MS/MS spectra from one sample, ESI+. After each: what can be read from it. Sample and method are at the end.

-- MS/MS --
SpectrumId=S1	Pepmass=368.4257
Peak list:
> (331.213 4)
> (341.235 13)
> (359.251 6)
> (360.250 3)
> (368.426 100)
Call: Tentative composition C25H54N+. RT = 372 s

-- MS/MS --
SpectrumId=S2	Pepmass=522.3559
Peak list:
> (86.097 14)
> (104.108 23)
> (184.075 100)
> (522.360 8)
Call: Composition C26H53NO7P+; not identified further. This scan alone may not settle the call. RT = 436 s

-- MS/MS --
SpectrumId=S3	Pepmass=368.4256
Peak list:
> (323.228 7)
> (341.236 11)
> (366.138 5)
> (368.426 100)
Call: Tentative composition C25H54N+. RT = 442 s

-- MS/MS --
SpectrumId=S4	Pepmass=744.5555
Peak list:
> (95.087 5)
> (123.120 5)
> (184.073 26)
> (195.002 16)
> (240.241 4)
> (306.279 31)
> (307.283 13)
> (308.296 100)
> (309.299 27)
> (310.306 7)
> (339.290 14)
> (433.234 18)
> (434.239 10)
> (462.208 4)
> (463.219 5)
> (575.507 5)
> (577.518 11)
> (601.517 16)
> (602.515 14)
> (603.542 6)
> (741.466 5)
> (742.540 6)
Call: Composition C41H79NO8P+; not identified further. RT = 599 s

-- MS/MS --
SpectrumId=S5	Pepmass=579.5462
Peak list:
> (139.914 7)
> (279.279 6) "C18H35N2+"
> (280.264 41) "C18H34NO+"
> (281.300 17)
> (282.280 100) "C18H36NO+"
> (283.284 21)
> (295.276 7)
> (296.259 25) "C18H34NO2+"
> (297.290 19) "C18H37N2O+"
> (298.270 6)
> (299.304 40)
> (308.292 9)
> (310.313 58)
> (313.283 8)
> (323.307 28) "C20H39N2O+"
> (324.289 64) "C20H38NO2+"
> (325.298 19)
> (326.291 6)
> (327.335 18)
> (341.316 17) "C20H41N2O2+"
> (563.557 8)
> (579.545 24) "C36H71N2O3+ (precursor)"
Call: Likely formula C36H70N2O3 ([M+H]+, ion C36H71N2O3+). RT = 632 s.
Chance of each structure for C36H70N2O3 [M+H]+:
- CCCCCCCCCCCCCCCC(=O)NCCN(C(C)=O)C(=O)CCCCCCCCCCCCCCC (in silico) (0.13)
- CCCCCCCCCCCCCCCC(=O)N(CCNC(C)=O)C(=O)CCCCCCCCCCCCCCC (in silico) (0.03)
- something else (0.84)

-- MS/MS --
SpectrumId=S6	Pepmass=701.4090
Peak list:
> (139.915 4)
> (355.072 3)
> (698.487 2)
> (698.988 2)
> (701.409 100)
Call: Tentative composition C42H63KO4P+. Another ion of the same compound would help confirm this. RT = 712 s

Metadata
Acquired on: maXis
Run details: blank injection
Method: C18 RP-UPLC, Bruker maXis Impact QTOF
Extract: ethanol
Material: food
Title: ONR - Human Diet - QTOF
Accession: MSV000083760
